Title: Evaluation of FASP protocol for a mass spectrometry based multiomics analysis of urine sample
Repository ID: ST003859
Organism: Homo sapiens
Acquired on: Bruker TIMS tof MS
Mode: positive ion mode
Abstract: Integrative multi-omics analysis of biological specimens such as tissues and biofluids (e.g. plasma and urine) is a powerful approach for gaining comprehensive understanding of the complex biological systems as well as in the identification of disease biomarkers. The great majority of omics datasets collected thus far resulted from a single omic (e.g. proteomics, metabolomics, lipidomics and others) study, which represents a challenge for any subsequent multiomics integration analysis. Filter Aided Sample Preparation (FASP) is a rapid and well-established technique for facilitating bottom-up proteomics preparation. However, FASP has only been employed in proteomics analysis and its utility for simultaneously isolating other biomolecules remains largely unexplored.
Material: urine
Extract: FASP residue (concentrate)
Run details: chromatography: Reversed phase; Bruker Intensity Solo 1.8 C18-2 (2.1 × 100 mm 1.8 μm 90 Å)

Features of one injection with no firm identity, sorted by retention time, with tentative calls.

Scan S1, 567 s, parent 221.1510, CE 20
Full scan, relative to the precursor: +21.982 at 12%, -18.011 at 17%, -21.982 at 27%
(41.0380 | 100) C3H5+
(53.0379 | 99) C4H5+
(55.0540 | 79) C4H7+
(119.0854 | 71) C9H11+
(81.0691 | 56) C6H9+
(117.0699 | 49) C9H9+
(107.0481 | 45) C7H7O+
(55.0597 | 41)
(67.0556 | 40)
(135.0785 | 34) C9H11O+ (C5H10O lost)
(149.0249 | 33)
(185.1315 | 31) C14H17+ (2 H2O lost)
(153.0579 | 28)
Assignment: Ion formula probably C14H21O2+.

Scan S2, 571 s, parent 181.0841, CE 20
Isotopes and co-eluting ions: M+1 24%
(121.0627 | 100)
(135.0798 | 94) C9H11O+ (CH2O2 lost)
(45.0322 | 93) C2H5O+
(55.0529 | 56) C4H7+
(53.0370 | 37)
(152.0603 | 34)
(79.0535 | 28) C6H7+
(115.0512 | 25)
(44.9963 | 24) CHO2+
(43.0167 | 17) C2H3O+
(91.0534 | 15) C7H7+ (C3H6O3 lost)
Assignment: Composition C10H13O3+; not identified further.
Possible structures for C10H12O3 [M+H]+ (probability): 13% 3-(3-Methoxyphenyl)propionic acid, COc1cccc(CCC(=O)O)c1; 7% COc1ccccc1CCC(=O)O; 80% none of these

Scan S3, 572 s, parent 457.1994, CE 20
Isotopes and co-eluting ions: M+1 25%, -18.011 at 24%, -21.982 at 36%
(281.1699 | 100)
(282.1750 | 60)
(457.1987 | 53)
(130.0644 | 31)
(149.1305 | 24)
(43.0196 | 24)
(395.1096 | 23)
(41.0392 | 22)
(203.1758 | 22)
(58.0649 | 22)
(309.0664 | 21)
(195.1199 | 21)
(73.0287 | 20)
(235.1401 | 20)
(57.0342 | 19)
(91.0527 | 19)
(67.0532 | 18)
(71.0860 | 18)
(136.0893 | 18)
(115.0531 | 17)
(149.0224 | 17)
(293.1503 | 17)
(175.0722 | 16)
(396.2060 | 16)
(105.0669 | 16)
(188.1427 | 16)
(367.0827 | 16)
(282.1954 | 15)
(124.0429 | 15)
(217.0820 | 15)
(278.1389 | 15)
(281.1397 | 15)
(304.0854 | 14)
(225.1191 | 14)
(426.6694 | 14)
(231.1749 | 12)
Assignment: Neutral losses: C6H8O6 to 281.1699. Low-mass fragments fit 130.0644 C9H8N+, 115.0531 C9H7+, 67.0532 C5H7+, 58.0649 C3H8N+. Possible markers: 130.0644 (indole methylene). No formula scored well. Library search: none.
